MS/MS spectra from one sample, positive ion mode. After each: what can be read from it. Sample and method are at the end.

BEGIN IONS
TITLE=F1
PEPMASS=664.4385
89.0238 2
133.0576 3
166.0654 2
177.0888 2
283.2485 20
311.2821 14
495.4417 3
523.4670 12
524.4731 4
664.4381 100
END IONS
Small ions: 166.0654 C12H8N+, 89.0238 C3H5O3+. Formula: undetermined. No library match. Retention time: 6.6 min.

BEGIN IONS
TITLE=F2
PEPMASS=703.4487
194.9817 15 C6H5NaO4P+
439.1985 20
495.2615 100
496.2654 9
551.3264 95 C32H49NaO4P+ (loss of C10H16O)
552.3324 10
607.3916 85 C38H56O4P+ (loss of C4H9NaO)
608.3963 11
663.4555 40 C42H64O4P+ (loss of HNaO)
701.4150 19
END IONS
Tentative composition C42H65NaO5P+. Retention time: 8.5 min.

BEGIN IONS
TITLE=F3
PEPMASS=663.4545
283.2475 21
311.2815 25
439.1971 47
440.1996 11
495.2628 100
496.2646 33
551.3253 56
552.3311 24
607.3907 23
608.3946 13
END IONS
Composition C42H64O4P+; not identified further. This scan alone may not settle the call. Retention time: 7.2 min.

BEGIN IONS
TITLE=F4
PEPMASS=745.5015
194.9816 100
195.9852 4
551.5015 14
552.5049 5
575.5013 9 C35H68NaO4+ (loss of C3H7O6P)
745.5000 10 C38H75NaO10P+ precursor
END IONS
Tentative composition C38H75NaO10P+. Retention time: 6.9 min.

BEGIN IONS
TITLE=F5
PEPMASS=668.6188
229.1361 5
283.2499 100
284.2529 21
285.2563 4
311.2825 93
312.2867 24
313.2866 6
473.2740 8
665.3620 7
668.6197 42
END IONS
Candidate ion formulas, none certain: C41H82NO5+ (score 0.49, explains 44%). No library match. Retention time: 8.0 min.

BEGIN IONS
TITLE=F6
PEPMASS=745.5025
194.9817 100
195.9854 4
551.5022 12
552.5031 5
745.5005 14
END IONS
Tentative composition C38H75NaO10P+. Retention time: 6.3 min.

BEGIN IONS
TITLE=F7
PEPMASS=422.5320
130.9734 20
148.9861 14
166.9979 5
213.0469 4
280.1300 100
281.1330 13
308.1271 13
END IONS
Likely inorganic or metal-containing ion. This scan alone may not settle the call. Retention time: 4.5 min.

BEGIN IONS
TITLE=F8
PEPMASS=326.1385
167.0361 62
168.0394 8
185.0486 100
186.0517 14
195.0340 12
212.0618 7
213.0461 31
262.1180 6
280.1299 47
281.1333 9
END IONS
Likely formula C19H19NO4 ([M+H]+, ion C19H20NO4+). Retention time: 4.6 min.

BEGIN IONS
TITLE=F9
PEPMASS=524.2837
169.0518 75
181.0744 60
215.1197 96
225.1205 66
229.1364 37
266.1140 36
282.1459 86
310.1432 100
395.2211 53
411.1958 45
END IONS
Formula: undetermined. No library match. Retention time: 3.5 min.

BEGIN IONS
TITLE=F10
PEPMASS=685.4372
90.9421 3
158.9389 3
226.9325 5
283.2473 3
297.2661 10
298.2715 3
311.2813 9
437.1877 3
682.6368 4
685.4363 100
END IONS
Tentative composition C42H63NaO4P+. This ion alone may not settle the call. Retention time: 8.9 min.

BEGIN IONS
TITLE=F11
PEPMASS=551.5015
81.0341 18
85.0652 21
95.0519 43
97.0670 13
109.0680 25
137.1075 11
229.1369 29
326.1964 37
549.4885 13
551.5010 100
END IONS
Small ions: 137.1075 C8H13N2+, 85.0652 C5H9O+. Formula: undetermined. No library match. Retention time: 6.7 min.

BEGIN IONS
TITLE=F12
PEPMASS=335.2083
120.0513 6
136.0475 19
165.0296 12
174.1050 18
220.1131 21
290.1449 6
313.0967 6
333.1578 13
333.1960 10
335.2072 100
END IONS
Formula: undetermined. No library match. Retention time: 4.4 min.

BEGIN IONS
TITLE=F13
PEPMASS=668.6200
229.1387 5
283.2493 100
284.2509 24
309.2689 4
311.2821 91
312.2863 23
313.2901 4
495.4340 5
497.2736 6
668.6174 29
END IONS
Tentative composition C41H82NO5+. This spectrum alone may not be enough to confirm it. Retention time: 7.1 min.

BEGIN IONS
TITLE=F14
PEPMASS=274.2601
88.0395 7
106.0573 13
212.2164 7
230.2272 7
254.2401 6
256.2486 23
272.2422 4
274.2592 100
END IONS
Precursor loses H2O to 256.2486. Formula: undetermined. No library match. Retention time: 9.3 min.

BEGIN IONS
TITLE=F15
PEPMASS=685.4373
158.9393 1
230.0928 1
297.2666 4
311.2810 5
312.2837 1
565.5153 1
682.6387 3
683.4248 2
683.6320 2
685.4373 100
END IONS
Composition C42H63NaO4P+; not identified further. This ion alone may not settle the call. Retention time: 8.3 min.

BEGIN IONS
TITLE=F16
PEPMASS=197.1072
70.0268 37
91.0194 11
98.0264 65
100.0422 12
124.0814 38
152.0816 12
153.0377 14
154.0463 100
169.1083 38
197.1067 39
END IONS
Formula: undetermined. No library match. Retention time: 6.7 min.

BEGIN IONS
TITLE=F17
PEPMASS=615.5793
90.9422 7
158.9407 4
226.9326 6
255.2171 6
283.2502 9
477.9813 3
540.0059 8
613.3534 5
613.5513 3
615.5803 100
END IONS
Likely inorganic or metal-containing ion. This scan alone may not settle the call. Retention time: 9.1 min.

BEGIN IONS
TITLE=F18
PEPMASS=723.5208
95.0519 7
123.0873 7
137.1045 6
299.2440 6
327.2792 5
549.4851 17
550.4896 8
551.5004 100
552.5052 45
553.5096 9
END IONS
Composition C38H76O10P+; not identified further. Retention time: 6.5 min.

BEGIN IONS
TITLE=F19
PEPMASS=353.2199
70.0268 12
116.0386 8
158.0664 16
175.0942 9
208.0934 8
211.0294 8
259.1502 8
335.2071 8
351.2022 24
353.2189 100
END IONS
Formula: undetermined. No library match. Retention time: 4.1 min.

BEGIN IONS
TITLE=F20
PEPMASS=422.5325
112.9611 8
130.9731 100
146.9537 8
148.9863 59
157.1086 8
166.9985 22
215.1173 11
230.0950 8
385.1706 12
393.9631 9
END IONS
Likely inorganic or metal-containing ion. Retention time: 5.3 min.

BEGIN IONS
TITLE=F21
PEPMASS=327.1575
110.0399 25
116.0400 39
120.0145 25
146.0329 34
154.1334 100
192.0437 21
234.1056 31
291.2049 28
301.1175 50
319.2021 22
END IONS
Small ions: 154.1334 C8H16N3+. Formula: undetermined. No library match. Retention time: 3.8 min.

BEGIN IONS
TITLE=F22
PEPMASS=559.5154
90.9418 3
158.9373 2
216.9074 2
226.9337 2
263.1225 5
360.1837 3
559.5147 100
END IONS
Likely inorganic or metal-containing ion. This scan alone may not settle the call. Retention time: 8.6 min.

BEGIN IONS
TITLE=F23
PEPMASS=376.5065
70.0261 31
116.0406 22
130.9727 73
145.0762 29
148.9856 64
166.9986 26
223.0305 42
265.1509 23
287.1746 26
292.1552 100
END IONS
Likely inorganic or metal-containing ion. This scan alone may not settle the call. Retention time: 4.3 min.

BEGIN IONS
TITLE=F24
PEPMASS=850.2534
223.0455 20 C7H11O8+
284.9973 16
299.0495 32
355.0601 100
356.0611 29
357.0574 17
359.0180 27
360.0200 13
371.0913 30 C23H15O5+
429.0830 22 C21H17O10+
END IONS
Tentative composition C42H44NO18+. This ion alone may not settle the call. Retention time: 7.6 min.

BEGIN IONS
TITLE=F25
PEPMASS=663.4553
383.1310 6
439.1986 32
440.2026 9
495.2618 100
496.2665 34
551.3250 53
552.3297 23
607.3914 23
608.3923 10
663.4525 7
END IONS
Composition C42H64O4P+; not identified further. This scan alone may not settle the call. Retention time: 8.3 min.

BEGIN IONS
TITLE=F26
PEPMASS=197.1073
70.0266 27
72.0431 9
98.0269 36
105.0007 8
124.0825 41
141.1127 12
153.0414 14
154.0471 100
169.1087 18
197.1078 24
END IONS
Formula: undetermined. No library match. Retention time: 4.8 min.

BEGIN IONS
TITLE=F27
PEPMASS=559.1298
223.0428 4 C11H11O3S+
225.0423 3
227.0222 3
263.1222 5
286.9991 2
299.0509 4
300.0505 2 C13H12ClN3NaO2+
357.0570 5
360.1803 6
559.1282 100 C26H25ClN6NaO3S+ precursor
END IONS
Tentative composition C26H25ClN6NaO3S+. This scan alone may not settle the call. Retention time: 6.2 min.
Structure candidates for C26H25ClN6O3S [M+Na]+, most likely first: 0.08 N#CCCN(C1CCCC1)S(=O)(=O)c1ccc(Nc2ncc3c(n2)-c2ccc(Cl)cc2NC(=O)C3)cc1; 0.03 [C-]#[N+]CCN(C1CCCC1)S(=O)(=O)c1ccc(Nc2ncc3c(n2)-c2ccc(Cl)cc2NC(=O)C3)cc1; 0.89 none of these

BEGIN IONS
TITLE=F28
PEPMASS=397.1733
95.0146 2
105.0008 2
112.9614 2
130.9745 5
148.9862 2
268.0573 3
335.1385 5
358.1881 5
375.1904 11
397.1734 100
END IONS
Tentative composition C20H26N2NaO5+. This scan alone may not settle the call. Retention time: 4.6 min.

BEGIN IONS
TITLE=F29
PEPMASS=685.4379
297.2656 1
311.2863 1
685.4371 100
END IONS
Composition C42H63NaO4P+; not identified further. This ion alone may not settle the call. Retention time: 8.3 min.

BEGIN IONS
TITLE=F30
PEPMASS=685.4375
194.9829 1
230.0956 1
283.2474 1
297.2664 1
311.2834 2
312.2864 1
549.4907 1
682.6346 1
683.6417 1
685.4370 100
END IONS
Tentative composition C37H67O7P2+. This scan alone may not settle the call. Retention time: 7.3 min.

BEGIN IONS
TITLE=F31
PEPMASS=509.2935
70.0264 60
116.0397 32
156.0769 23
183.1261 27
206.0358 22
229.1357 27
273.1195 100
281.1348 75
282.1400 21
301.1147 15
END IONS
Small ions: 156.0769 C6H10N3O2+. Formula: undetermined. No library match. Retention time: 3.8 min.

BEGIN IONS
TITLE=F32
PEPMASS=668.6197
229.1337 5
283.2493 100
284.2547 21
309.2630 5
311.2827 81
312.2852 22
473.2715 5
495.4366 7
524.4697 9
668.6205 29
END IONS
Tentative composition C41H82NO5+. This scan alone may not settle the call. Retention time: 6.5 min.

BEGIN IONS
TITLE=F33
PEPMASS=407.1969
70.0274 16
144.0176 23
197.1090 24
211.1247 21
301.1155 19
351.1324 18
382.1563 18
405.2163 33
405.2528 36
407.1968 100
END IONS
Precursor loses C4H8 to 351.1324. Formula: undetermined. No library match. Retention time: 4.2 min.

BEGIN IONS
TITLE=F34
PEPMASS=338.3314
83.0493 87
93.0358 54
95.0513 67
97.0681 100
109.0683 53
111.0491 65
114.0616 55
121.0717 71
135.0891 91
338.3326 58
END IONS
Small ions: 83.0493 C5H7O+. Formula: undetermined. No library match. Retention time: 6.8 min.

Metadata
Species named by the depositors: Skin microbe isolates
Mass spectrometer: impact HD
Preparation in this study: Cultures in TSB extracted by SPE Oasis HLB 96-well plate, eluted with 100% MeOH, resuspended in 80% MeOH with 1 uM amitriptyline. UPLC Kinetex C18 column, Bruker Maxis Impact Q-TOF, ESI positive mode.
Extract: SPE HLB, 100% MeOH elution
Medium: TSB
Material: culture extract of skin isolate
Setting: human skin isolate
Study: Human Skin Microbiome Isolates
MassIVE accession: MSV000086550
